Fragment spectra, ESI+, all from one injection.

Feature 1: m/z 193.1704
# intense [> 25 %]
193.170 [precursor]
# moderate [5–25 %]
176.143 [C12H18N+]
# faint [≤ 5 %]
67.054 [C5H7+], 68.050 [C4H6N+], 70.065 [C4H8N+], 72.081 [C4H10N+], 80.050 [C5H6N+], 81.033, 82.065 [C5H8N+], 91.054 [C7H7+], 94.065 [C6H8N+], 95.060 [C5H7N2+], 105.070 [C8H9+], 108.081 [C7H10N+], 110.060, 112.075, 122.060, 123.092 [C7H11N2+], 133.102 [C10H13+], 134.096 [C9H12N+], 135.081, 136.075, 137.072, 137.108 [C8H13N2+], 148.113 [C10H14N+], 150.127 [C10H16N+], 151.087, 151.112, 151.123 [C9H15N2+], 162.091, 165.102, 165.139 [C10H17N2+], 166.122, 175.124, 176.070, 176.107
Assignment: Ion formula probably C12H21N2+. Estimated probability 0.72. tR 181 s.

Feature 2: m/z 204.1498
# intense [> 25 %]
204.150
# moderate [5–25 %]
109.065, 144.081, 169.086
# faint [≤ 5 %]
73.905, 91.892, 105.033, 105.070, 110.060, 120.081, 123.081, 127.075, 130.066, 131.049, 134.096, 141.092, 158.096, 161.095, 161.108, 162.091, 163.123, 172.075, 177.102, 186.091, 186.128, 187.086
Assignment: Low-mass fragments fit 161.108 C10H13N2+, 158.096 C11H12N+, 144.081 C10H10N+, 130.066 C9H8N+, 120.081 C8H10N+, 105.070 C8H9+. Commonly read as 120.081 (phenylalanine immonium), though other structures fit. tR 182 s.

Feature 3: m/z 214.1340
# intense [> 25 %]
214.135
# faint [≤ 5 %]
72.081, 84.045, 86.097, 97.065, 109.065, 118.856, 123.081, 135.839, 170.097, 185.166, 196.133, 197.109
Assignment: Ion formula probably C13H16N3+. tR 182 s.

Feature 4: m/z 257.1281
# intense [> 25 %]
179.082 [C9H11N2O2+], 257.129 [precursor]
# moderate [5–25 %]
161.071 [C9H9N2O+], 213.103 [C13H13N2O+], 241.098 [C14H13N2O2+]
# faint [≤ 5 %]
70.066 [C4H8N+], 72.081 [C4H10N+], 74.097, 84.081 [C5H10N+], 86.097 [C5H12N+], 98.060 [C5H8NO+], 101.060 [C5H9O2+], 105.070 [C8H9+], 109.065 [C7H9O+], 122.060 [C7H8NO+], 123.081 [C8H11O+], 131.050 [C9H7O+], 137.097, 143.119, 165.924, 177.091, 179.106 [C11H15O2+], 180.084, 181.087, 183.103, 193.122, 197.129, 220.869, 238.087, 239.121, 239.155, 240.101 [C15H14NO2+]
Assignment: Ion formula probably C15H17N2O2+. Estimated probability 0.78. tR 184 s.

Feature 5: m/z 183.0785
# intense [> 25 %]
98.984 [H4O4P+], 127.016 [C2H8O4P+]
# moderate [5–25 %]
85.076, 113.964, 123.080, 155.047 [C4H12O4P+]
# faint [≤ 5 %]
95.086, 101.950, 141.959
Assignment: [M+H]+ of C6H15O4P; a weak lead is Triethyl phosphate, CCOP(=O)(OCC)OCC or something close to it. A better scan would help confirm this. Estimated probability 0.61. tR 185 s.
Candidates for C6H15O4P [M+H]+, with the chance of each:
- Triethyl phosphate, CCOP(=O)(OCC)OCC 17%
- not listed 83%

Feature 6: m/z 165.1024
# intense [> 25 %]
165.101 [precursor]
# moderate [5–25 %]
91.054 [C7H7+], 105.070 [C8H9+], 108.081 [C7H10N+], 110.060 [C6H8NO+], 120.081 [C8H10N+], 122.097 [C8H12N+], 124.076 [C7H10NO+], 137.107 [C8H13N2+], 138.092 [C8H12NO+], 147.080, 147.092 [C9H11N2+], 148.076 [C9H10NO+]
# faint [≤ 5 %]
65.008, 72.081 [C4H10N+], 83.896, 107.086 [C8H11+], 119.085, 120.089, 122.060 [C7H8NO+], 136.076 [C8H10NO+], 137.071 [C7H9N2O+]
Assignment: Composition C9H13N2O+; not identified further. Estimated probability 0.96. tR 188 s.

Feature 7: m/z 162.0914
# intense [> 25 %]
91.054 [C7H7+], 105.034 [C7H5O+], 105.070 [C8H9+], 119.086 [C9H11+], 122.060 [C7H8NO+], 122.096, 136.076 [C8H10NO+], 147.081
# moderate [5–25 %]
96.044 [C5H6NO+], 106.036, 111.842, 111.871, 121.102, 123.068 [C7H9NO+•], 129.070, 137.108, 146.096, 148.076 [C9H10NO+]
Assignment: Composition C10H12NO+; not identified further. Estimated probability 0.99. tR 188 s.

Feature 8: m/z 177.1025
# intense [> 25 %]
70.065 [C4H8N+], 95.061 [C5H7N2+], 105.070 [C8H9+], 108.081 [C7H10N+], 109.076 [C6H9N2+], 119.086 [C9H11+], 120.081 [C8H10N+], 123.055 [C6H7N2O+], 123.092 [C7H11N2+], 133.102, 134.097 [C9H12N+], 136.076 [C8H10NO+], 136.113, 137.071 [C7H9N2O+], 137.096 [C9H13O+], 137.108, 138.092 [C8H12NO+], 148.076 [C9H10NO+], 151.123, 152.107, 161.096, 162.092
# moderate [5–25 %]
69.034 [C4H5O+], 80.050 [C5H6N+], 84.081 [C5H10N+], 93.070 [C7H9+], 94.065 [C6H8N+], 96.081 [C6H10N+], 110.061 [C6H8NO+], 121.065 [C8H9O+], 121.101 [C9H13+], 124.076 [C7H10NO+], 137.062, 138.128, 151.112, 161.108
Assignment: Ion formula probably C10H13N2O+. Estimated probability 0.75. tR 189 s.

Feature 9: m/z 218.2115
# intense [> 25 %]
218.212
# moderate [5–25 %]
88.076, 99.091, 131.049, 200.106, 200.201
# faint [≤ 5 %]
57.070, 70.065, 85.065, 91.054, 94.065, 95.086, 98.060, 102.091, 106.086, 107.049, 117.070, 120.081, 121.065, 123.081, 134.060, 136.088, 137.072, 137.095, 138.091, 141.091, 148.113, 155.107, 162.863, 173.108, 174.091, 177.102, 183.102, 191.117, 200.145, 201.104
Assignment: Composition C12H28NO2+; not identified further. tR 190 s.

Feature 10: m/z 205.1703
# intense [> 25 %]
188.144 [C13H18N+], 205.170 [precursor]
# moderate [5–25 %]
109.065, 160.076, 161.107 [C10H13N2+], 163.086, 188.108, 189.103
# faint [≤ 5 %]
70.065 [C4H8N+], 94.065 [C6H8N+], 96.081 [C6H10N+], 105.070 [C8H9+], 120.081 [C8H10N+], 132.081 [C9H10N+], 135.091 [C8H11N2+], 138.019, 141.092, 143.085, 146.096 [C10H12N+], 147.081, 148.113 [C10H14N+], 150.066, 158.097, 160.112 [C11H14N+], 162.092, 162.128 [C11H16N+], 163.123 [C10H15N2+], 164.107, 169.086, 174.092, 176.143 [C12H18N+], 177.102, 177.140 [C11H17N2+], 178.123, 187.087, 188.071
Assignment: Ion C13H21N2+, likely [M+H]+ of C13H20N2; structure open. Estimated probability 0.82. tR 190 s.

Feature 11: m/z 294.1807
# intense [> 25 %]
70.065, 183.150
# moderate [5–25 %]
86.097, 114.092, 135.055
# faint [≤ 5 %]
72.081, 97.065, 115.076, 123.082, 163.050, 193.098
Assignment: Low-mass fragments fit 135.055 C7H7N2O+, 114.092 C6H12NO+, 86.097 C5H12N+, 70.065 C4H8N+. Commonly read as 70.065 (proline immonium), though other structures fit. Candidate ion formulas, none certain: C15H24N3O3+ 0.39. tR 191 s.

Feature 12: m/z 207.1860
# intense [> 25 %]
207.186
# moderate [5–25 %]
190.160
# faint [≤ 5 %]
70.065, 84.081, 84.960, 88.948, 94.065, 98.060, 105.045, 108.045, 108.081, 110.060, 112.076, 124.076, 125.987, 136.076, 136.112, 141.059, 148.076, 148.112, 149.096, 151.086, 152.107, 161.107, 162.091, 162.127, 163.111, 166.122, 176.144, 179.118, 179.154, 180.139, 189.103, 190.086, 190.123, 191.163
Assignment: Ion C13H23N2+, likely [M+H]+ of C13H22N2; structure open. tR 191 s.

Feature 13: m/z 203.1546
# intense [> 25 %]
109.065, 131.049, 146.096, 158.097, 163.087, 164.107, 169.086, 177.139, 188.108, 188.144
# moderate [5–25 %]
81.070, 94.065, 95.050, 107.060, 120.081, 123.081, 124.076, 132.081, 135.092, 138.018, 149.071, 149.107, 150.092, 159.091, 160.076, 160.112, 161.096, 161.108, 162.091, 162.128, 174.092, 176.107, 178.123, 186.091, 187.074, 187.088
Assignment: Ion formula probably C13H19N2+. A better scan would help confirm this. Some main peaks are unassigned, so the spectrum may be mixed. tR 191 s.

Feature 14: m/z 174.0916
# intense [> 25 %]
91.054 [C7H7+], 92.058, 94.029 [C5H4NO+], 108.044 [C6H6NO+], 110.060 [C6H8NO+], 117.070 [C9H9+], 131.049 [C9H7O+], 131.086 [C10H11+], 144.179, 148.077 [C9H10NO+], 159.117, 161.085 [C10H11NO+•]
Assignment: Composition C11H12NO+; not identified further. Estimated probability 0.97. tR 191 s.

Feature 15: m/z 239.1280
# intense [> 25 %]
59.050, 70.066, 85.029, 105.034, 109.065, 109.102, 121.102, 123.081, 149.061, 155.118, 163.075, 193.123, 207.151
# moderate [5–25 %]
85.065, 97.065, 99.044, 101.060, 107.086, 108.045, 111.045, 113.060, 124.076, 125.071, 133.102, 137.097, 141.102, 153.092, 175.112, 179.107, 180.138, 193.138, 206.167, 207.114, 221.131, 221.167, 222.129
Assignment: Precursor loses CH2O2 to 193.123, C2H4O2 to 179.107, CH2O2 + H2O to 175.112, C5H8O4 to 107.086. Low-mass fragments fit 123.081 C8H11O+, 121.102 C9H13+, 113.060 C6H9O2+, 109.102 C8H13+, 109.065 C7H9O+, 107.086 C8H11+, 101.060 C5H9O2+, 99.044 C5H7O2+, 97.065 C6H9O+, 85.065 C5H9O+, 85.029 C4H5O2+, 70.066 C4H8N+. Commonly read as 70.066 (proline immonium), though other structures fit. tR 192 s.

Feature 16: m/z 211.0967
# intense [> 25 %]
105.034 [C7H5O+ benzoyl], 149.060 [C9H9O2+ from *CCOC(=O)c1ccccc1]
# faint [≤ 5 %]
150.063
Assignment: [M+H]+ of C11H14O4, probably 2-(2-Hydroxyethoxy)ethyl benzoate, O=C(OCCOCCO)c1ccccc1. Likely class: Benzene and substituted derivatives. Estimated probability 0.76. tR 193 s.
Candidates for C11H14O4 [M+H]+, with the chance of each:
- 2-(2-Hydroxyethoxy)ethyl benzoate, O=C(OCCOCCO)c1ccccc1 76%
- not listed 24%

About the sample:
Organism or sample type: Homo sapiens
Mass spectrometer: Q Exactive
Study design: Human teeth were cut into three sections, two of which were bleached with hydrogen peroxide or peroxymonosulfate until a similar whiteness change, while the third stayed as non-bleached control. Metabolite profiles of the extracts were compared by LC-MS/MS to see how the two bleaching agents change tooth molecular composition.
Treatment: hydrogen peroxide bleaching
Method: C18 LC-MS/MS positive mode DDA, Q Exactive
Material: tooth crown (enamel and dentin)
Study: phase 3 300 human teeth samples
Tags: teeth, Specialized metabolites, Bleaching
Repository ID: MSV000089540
